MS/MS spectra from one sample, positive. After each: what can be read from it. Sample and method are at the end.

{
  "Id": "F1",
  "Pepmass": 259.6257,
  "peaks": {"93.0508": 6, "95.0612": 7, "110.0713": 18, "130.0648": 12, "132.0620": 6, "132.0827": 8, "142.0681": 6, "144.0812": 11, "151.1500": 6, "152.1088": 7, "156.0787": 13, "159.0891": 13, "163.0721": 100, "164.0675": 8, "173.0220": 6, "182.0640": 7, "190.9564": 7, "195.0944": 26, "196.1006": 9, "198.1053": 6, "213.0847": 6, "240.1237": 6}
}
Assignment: Not annotated. Retention time: 91 s.

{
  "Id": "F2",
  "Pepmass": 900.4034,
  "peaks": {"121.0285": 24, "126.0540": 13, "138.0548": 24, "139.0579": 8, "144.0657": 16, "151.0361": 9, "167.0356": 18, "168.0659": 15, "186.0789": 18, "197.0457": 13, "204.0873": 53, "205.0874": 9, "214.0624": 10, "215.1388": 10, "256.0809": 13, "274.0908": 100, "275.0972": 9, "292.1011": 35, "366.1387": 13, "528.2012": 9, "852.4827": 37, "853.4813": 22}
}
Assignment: Low-mass fragments fit 168.0659 C8H10NO3+, 144.0657 C6H10NO3+. Retention time: 106 s.

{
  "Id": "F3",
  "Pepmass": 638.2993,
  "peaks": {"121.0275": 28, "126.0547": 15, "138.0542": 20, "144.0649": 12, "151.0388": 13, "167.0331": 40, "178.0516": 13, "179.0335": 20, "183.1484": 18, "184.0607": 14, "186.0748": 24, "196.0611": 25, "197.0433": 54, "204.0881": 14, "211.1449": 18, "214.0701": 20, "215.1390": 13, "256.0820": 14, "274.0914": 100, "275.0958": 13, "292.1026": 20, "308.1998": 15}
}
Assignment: Low-mass fragments fit 144.0649 C6H10NO3+. Retention time: 111 s.

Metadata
Organism or sample type: Mus musculus
Mass spectrometer: impact
Material: feces
Genotype: ApoE knockout
Project: ApoE-Knockout Mice Hypoxia Antibiotics
Tags: Fecal, Mouse, Hypoxia
